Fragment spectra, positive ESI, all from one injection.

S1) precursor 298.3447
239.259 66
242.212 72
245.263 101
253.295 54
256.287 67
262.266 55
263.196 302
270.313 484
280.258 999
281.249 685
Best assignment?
Composition C20H44N+; not identified further. Retention time: 16.0 min.

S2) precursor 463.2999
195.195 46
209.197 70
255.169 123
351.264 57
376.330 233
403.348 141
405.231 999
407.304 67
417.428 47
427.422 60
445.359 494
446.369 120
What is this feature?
Composition C25H44NaO6+; not identified further. Another ion of the same compound would help confirm this. Some main peaks are unassigned, so the spectrum may be mixed. Retention time: 16.1 min.

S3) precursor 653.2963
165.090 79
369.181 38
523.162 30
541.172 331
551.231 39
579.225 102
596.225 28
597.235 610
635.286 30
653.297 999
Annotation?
Mass differences fit C4H8 to 597.235. Tentative formulas, best first: C33H51O9P2+ 0.56. The first would be C33H50O9P2 as [M+H]+. Assuming C33H51O9P2+: fragment formulas: 635.286 C33H49O8P2+, 597.235 C29H43O9P2+, 579.225 C29H41O8P2+, 551.231 C28H41O7P2+, 541.172 C25H35O9P2+, 523.162 C25H33O8P2+, 369.181 C19H30O5P+, 165.090 C10H13O2+. Retention time: 16.1 min.

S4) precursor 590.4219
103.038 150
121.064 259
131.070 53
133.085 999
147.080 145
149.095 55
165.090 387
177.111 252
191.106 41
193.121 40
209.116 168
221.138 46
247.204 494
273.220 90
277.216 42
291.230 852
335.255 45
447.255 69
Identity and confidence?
Tentatively CCCCCCCCCc1ccc(OCCOCCOCCOCCOCCOCCOCCOCCO)cc1 or a related isomer (C31H56O9, [M+NH4]+). Retention time: 16.1 min.
Structure candidates for C31H56O9 [M+NH4]+, most likely first: 0.20 CCCCCCCCCc1ccc(OCCOCCOCCOCCOCCOCCOCCOCCO)cc1 | 0.11 CCCCCCC(C)(C)c1ccc(OCCOCCOCCOCCOCCOCCOCCOCCO)cc1 | 0.69 none of these
Peak formulas, by exact mass: 447.255 C22H39O9+ | 291.230 C19H31O2+ | 277.216 C18H29O2+ | 273.220 C19H29O+ | 247.204 C17H27O+ | 209.116 C12H17O3+ | 193.121 C12H17O2+ | 191.106 C12H15O2+ | 165.090 C10H13O2+ | 149.095 C10H13O+ | 147.080 C10H11O+ | 131.070 C6H11O3+ | 121.064 C8H9O+ | 103.038 C4H7O3+

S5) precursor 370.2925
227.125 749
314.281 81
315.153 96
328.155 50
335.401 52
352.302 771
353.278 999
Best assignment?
Tentative composition C21H40NO4+. Some main peaks are unassigned, so the spectrum may be mixed. Retention time: 16.2 min.

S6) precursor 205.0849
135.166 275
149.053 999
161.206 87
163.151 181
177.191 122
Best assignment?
Tentative composition C12H13O3+. A better scan would help confirm this. Some main peaks are unassigned, so the spectrum may be mixed. Retention time: 16.2 min.

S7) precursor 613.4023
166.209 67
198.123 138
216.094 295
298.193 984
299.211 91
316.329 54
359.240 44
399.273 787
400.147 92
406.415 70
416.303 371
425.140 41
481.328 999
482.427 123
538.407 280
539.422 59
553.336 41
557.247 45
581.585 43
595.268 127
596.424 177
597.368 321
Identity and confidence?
C32H57N2O9+; most likely C32H56N2O9 as [M+H]+. No structure assigned. A better scan would help confirm this. Retention time: 16.2 min.
Peak formulas, by exact mass: 553.336 C30H49O9+ | 538.407 C31H56NO6+ | 481.328 C31H45O4+ | 416.303 C25H40N2O3+• | 399.273 C22H39O6+ | 359.240 C19H35O6+ | 299.211 C19H27N2O+

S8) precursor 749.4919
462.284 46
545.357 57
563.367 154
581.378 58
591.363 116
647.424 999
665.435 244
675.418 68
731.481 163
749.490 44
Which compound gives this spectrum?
Mass differences fit H2O to 731.481. Tentative formulas, best first: C44H70NaO8+ 0.72; C41H69N2O10+ 0.20. The first would be C44H70O8 as [M+Na]+. Assuming C44H70NaO8+: fragment formulas: 731.481 C44H68NaO7+, 675.418 C40H60NaO7+, 647.424 C39H60NaO6+, 591.363 C35H52NaO6+, 581.378 C34H54NaO6+, 563.367 C34H52NaO5+, 545.357 C34H50NaO4+. Retention time: 16.2 min.

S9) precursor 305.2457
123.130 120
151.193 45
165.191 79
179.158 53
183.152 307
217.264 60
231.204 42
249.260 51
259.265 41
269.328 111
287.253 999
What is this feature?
Tentative composition C20H33O2+. Some main peaks are unassigned, so the spectrum may be mixed. Retention time: 16.3 min.

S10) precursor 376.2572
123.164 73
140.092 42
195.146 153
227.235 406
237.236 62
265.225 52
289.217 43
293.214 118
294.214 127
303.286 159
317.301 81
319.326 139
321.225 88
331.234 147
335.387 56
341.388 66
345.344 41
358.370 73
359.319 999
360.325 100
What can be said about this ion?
Composition C21H34N3O3+; not identified further. A better scan would help confirm this. Retention time: 16.3 min.

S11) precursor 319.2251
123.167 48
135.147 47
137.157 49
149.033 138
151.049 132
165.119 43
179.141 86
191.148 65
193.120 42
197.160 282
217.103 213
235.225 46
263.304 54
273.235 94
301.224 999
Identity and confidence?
Tentative composition C20H31O3+. A better scan would help confirm this. Some main peaks are unassigned, so the spectrum may be mixed. Retention time: 16.4 min.

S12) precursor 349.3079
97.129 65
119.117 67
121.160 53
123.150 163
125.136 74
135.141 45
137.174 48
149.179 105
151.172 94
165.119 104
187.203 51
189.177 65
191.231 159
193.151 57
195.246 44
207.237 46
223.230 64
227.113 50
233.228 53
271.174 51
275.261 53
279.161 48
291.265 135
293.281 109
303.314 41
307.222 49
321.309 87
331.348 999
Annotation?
Composition C23H41O2+; not identified further. A better scan would help confirm this. Some main peaks are unassigned, so the spectrum may be mixed. Retention time: 16.5 min.

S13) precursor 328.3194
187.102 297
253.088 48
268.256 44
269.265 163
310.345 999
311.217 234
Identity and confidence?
Tentative composition C20H42NO2+. Some main peaks are unassigned, so the spectrum may be mixed. Retention time: 16.6 min.

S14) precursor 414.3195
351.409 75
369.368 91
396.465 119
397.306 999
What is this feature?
Tentative composition C23H44NO5+. A better scan would help confirm this. Some main peaks are unassigned, so the spectrum may be mixed. Retention time: 16.6 min.

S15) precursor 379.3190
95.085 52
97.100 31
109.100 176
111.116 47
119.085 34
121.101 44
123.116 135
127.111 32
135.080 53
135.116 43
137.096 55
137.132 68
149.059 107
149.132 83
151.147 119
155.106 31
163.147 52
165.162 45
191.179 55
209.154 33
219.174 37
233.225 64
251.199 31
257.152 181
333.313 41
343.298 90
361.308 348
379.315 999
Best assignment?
Mass differences fit H2O to 361.308, 2 H2O to 343.298, CH2O2 to 333.313. Low-mass fragments fit 165.162 C12H21+, 163.147 C12H19+, 155.106 C9H15O2+, 151.147 C11H19+, 149.132 C11H17+, 137.132 C10H17+, 137.096 C9H13O+, 135.116 C10H15+, 135.080 C9H11O+, 123.116 C9H15+, 121.101 C9H13+, 119.085 C9H11+, 111.116 C8H15+, 109.100 C8H13+, 97.100 C7H13+, 95.085 C7H11+. Retention time: 16.7 min.

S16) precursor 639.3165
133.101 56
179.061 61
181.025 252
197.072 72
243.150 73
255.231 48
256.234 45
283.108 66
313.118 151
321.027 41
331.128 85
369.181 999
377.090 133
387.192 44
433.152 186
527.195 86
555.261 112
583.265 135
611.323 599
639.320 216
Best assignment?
Mass differences fit CO to 611.323. Low-mass fragments fit 133.101 C10H13+. Retention time: 16.7 min.

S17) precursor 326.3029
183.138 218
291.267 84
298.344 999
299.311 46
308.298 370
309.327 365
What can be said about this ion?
Composition C20H40NO2+; not identified further. A better scan would help confirm this. Retention time: 16.8 min.

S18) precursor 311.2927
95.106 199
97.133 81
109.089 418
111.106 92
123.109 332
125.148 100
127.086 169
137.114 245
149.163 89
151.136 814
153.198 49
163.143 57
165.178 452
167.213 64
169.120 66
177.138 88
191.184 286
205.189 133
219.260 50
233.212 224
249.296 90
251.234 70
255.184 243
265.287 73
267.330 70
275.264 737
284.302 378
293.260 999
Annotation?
Tentative composition C20H39O2+. Some main peaks are unassigned, so the spectrum may be mixed. Retention time: 16.8 min.

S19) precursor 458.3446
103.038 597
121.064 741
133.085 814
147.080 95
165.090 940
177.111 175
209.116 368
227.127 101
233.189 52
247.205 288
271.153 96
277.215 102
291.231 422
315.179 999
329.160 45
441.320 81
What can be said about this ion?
Tentatively CCCCCCC(C)(C)c1ccc(OCCOCCOCCOCCOCCO)cc1 or a related isomer (C25H44O6, [M+NH4]+). Retention time: 16.8 min.
Structure candidates for C25H44O6 [M+NH4]+, most likely first: 0.39 CCCCCCC(C)(C)c1ccc(OCCOCCOCCOCCOCCO)cc1 | 0.16 CCCCCCCCCc1ccc(OCCOCCOCCOCCOCCO)cc1 | 0.45 none of these
Peak formulas, by exact mass: 441.320 C25H45O6+ | 315.179 C16H27O6+ | 271.153 C14H23O5+ | 247.205 C17H27O+ | 233.189 C16H25O+ | 227.127 C12H19O4+ | 209.116 C12H17O3+ | 165.090 C10H13O2+ | 147.080 C10H11O+ | 121.064 C8H9O+ | 103.038 C4H7O3+

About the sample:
Organism or sample type: Homo sapiens
Instrument: LTQ Orbitrap Velos
This injection: material: primary human microvascular endothelial cells; time: 48 h; treatment: icMERS-CoV infection; extract: MPLEx chloroform phase (lipids); method: lipidomics, positive mode, HSS T3 column, LTQ Orbitrap Velos
Title: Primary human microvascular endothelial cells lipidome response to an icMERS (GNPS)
Keywords: omics, lipidomics, MERS-CoV
Repository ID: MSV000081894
